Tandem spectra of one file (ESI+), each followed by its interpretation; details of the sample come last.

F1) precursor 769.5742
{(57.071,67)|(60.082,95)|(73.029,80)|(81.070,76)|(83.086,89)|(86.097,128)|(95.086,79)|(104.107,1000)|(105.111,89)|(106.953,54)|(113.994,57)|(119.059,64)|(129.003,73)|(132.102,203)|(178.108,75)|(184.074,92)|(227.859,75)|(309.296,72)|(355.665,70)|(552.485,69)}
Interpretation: By mass alone: 104.107 C5H14NO+, 95.086 C7H11+, 86.097 C5H12N+, 83.086 C6H11+, 81.070 C6H9+, 73.029 C3H5O2+. Commonly read as 104.107 (choline), though other structures fit. Retention time: 1261 s.

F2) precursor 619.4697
{(55.055,451) "C4H7+"|(57.071,220) "C4H9+"|(67.055,639) "C5H7+"|(68.903,98)|(69.071,688) "C5H9+"|(71.086,223) "C5H11+"|(79.055,139) "C6H7+"|(81.071,950) "C6H9+"|(83.086,553) "C6H11+"|(85.066,132) "C5H9O+"|(85.102,128) "C6H13+"|(93.070,312) "C7H9+"|(95.086,1000) "C7H11+"|(97.102,256) "C7H13+"|(105.070,207) "C8H9+"|(107.086,198) "C8H11+"|(109.102,477) "C8H13+"|(119.085,133) "C9H11+"|(121.101,231) "C9H13+"|(123.117,251) "C9H15+"|(133.101,154) "C10H13+"|(135.117,154) "C10H15+"|(137.997,115)|(149.133,162) "C11H17+"|(177.990,125)|(187.149,126) "C14H19+"}
Interpretation: Ion formula probably C41H63O4+. Retention time: 1263 s.

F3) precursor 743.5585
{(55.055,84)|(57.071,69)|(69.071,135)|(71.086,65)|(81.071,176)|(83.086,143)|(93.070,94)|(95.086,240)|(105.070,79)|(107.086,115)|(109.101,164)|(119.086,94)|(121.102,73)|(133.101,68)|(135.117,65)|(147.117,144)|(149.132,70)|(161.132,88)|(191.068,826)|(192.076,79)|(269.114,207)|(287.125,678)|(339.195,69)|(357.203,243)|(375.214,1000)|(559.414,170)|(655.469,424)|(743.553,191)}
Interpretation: Ion formula probably C47H76NaO5+. Retention time: 1274 s.

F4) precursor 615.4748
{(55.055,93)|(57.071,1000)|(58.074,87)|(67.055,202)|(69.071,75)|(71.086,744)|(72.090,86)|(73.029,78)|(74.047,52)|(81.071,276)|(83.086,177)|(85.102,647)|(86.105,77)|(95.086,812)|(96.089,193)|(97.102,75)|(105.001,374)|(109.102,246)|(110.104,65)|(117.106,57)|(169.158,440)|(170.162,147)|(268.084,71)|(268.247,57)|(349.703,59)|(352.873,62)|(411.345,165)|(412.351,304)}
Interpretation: By mass alone: 109.102 C8H13+, 97.102 C7H13+, 95.086 C7H11+, 85.102 C6H13+, 83.086 C6H11+, 81.071 C6H9+, 73.029 C3H5O2+, 71.086 C5H11+. Retention time: 1277 s.

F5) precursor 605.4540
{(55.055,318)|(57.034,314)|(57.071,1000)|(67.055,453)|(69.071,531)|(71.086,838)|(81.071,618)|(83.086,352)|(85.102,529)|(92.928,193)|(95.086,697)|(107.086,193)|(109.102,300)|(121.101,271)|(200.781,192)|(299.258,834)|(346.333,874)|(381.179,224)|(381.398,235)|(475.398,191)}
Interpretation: By mass alone: 109.102 C8H13+, 107.086 C8H11+, 95.086 C7H11+, 85.102 C6H13+, 83.086 C6H11+, 81.071 C6H9+, 71.086 C5H11+. Retention time: 1281 s.

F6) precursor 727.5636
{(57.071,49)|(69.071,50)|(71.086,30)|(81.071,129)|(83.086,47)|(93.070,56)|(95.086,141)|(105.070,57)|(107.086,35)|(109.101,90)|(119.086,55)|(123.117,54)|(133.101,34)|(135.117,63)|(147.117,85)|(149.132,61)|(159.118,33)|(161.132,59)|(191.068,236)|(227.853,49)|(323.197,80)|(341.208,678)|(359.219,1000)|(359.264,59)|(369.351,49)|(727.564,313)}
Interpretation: Ion formula probably C47H76NaO4+. Retention time: 1283 s.

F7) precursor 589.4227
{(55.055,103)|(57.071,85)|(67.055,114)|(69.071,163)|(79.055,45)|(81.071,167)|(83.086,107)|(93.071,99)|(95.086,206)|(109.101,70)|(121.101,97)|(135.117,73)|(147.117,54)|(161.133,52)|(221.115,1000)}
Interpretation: By mass alone: 109.101 C8H13+, 95.086 C7H11+, 93.071 C7H9+, 83.086 C6H11+, 81.071 C6H9+. Retention time: 1286 s.

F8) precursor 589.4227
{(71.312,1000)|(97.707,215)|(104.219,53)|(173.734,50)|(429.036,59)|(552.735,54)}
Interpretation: Ion formula probably C32H62O7P+. A better scan would help confirm this. Much of the strong signal is not assigned to this ion. Retention time: 1314 s.

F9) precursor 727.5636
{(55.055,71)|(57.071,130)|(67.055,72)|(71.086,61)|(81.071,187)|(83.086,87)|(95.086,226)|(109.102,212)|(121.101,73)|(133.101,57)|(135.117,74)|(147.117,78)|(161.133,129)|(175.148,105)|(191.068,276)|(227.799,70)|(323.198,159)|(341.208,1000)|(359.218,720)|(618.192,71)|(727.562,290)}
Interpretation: Ion formula probably C47H76NaO4+. Retention time: 1320 s.

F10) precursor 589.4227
{(81.071,613) "C6H9+"|(95.086,1000) "C7H11+"|(115.119,511)|(116.130,482)}
Interpretation: Ion formula probably C32H62O7P+. A better scan would help confirm this. Estimated probability 0.72. Retention time: 1323 s.

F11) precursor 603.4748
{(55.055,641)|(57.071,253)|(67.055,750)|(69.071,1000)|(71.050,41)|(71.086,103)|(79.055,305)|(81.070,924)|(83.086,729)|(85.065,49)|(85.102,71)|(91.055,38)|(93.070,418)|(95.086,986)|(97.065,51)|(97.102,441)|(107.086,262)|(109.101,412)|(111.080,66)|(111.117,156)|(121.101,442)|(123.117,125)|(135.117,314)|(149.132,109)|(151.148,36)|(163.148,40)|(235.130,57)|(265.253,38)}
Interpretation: Ranked ion formulas (unconfirmed): C34H68O6P+ (score 0.54, explains 82%). If right, neutral C34H67O6P, [M+H]+. Under C34H68O6P+: peaks explained: 149.132 C11H17+, 135.117 C10H15+, 123.117 C9H15+, 121.101 C9H13+, 111.117 C8H15+, 111.080 C7H11O+, 109.101 C8H13+, 107.086 C8H11+, 97.102 C7H13+, 97.065 C6H9O+, 95.086 C7H11+, 93.070 C7H9+, 85.102 C6H13+, 85.065 C5H9O+, 83.086 C6H11+, 81.070 C6H9+, 79.055 C6H7+, 71.086 C5H11+, 71.050 C4H7O+, 69.071 C5H9+, 67.055 C5H7+, 57.071 C4H9+, 55.055 C4H7+. Retention time: 1323 s.

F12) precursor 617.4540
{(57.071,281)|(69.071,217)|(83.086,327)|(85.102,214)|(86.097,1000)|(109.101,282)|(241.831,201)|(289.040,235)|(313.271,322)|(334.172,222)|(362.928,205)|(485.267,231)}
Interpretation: By mass alone: 109.101 C8H13+, 86.097 C5H12N+, 85.102 C6H13+, 83.086 C6H11+. Commonly read as 86.097 (leucine or isoleucine immonium), though other structures fit. Retention time: 1323 s.

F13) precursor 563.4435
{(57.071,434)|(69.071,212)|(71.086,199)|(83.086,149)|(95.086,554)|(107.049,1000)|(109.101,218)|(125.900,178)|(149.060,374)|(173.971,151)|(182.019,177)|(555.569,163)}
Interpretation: By mass alone: 107.049 C7H7O+, 95.086 C7H11+, 83.086 C6H11+, 69.071 C5H9+. Retention time: 1336 s.

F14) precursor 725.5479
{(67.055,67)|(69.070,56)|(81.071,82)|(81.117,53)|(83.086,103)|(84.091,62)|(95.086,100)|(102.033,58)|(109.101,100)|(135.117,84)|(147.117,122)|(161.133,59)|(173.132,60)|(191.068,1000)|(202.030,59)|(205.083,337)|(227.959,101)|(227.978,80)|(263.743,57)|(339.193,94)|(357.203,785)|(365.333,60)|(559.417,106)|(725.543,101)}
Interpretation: By mass alone: 161.133 C12H17+, 95.086 C7H11+, 83.086 C6H11+, 81.071 C6H9+, 69.070 C5H9+, 67.055 C5H7+. Retention time: 1337 s.

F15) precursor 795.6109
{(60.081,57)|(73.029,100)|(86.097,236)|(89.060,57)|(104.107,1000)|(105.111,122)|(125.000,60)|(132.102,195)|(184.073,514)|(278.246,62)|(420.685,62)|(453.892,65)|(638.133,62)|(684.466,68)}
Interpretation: By mass alone: 132.102 C6H14NO2+, 104.107 C5H14NO+, 89.060 C4H9O2+, 86.097 C5H12N+, 60.081 C3H10N+. Commonly read as 104.107 (choline), though other structures fit. Retention time: 1339 s.

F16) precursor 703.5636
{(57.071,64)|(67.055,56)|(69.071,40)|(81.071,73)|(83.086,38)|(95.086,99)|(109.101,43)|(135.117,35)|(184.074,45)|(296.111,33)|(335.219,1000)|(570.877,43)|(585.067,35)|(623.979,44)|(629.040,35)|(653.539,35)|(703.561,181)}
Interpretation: Ion formula probably C45H76NaO4+. Retention time: 1345 s.

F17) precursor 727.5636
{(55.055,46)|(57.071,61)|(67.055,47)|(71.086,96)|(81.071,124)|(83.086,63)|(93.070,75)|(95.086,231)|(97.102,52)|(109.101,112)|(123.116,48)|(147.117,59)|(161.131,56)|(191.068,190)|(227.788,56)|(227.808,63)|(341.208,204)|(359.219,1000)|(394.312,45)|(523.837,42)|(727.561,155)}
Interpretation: Ion formula probably C47H76NaO4+. Retention time: 1346 s.

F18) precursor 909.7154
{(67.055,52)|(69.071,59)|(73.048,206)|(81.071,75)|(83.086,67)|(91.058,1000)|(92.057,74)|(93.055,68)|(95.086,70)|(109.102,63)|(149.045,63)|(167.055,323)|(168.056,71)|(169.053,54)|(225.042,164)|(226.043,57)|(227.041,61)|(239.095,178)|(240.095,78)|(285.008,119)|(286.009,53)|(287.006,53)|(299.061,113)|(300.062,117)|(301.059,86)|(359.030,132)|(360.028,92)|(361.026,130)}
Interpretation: By mass alone: 149.045 C5H9O5+, 109.102 C8H13+, 95.086 C7H11+, 93.055 C3H9O3+, 83.086 C6H11+, 81.071 C6H9+. Retention time: 1371 s.

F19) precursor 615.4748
{(59.043,355)|(71.086,516) "C5H11+"|(89.060,1000)|(95.086,459) "C7H11+"|(109.102,468) "C8H13+"|(112.043,401)|(203.193,410)|(276.800,420)|(370.357,487)|(529.777,459)|(575.236,439)}
Interpretation: Tentatively the lipid PA O-32:1 (C35H69O7P, [M+H-H2O]+). Estimated probability 0.63. Retention time: 1373 s.

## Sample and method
Sample origin: Homo sapiens
MS platform: Q Exactive Plus
Extract: MTBE/methanol
Material: blood plasma
Project: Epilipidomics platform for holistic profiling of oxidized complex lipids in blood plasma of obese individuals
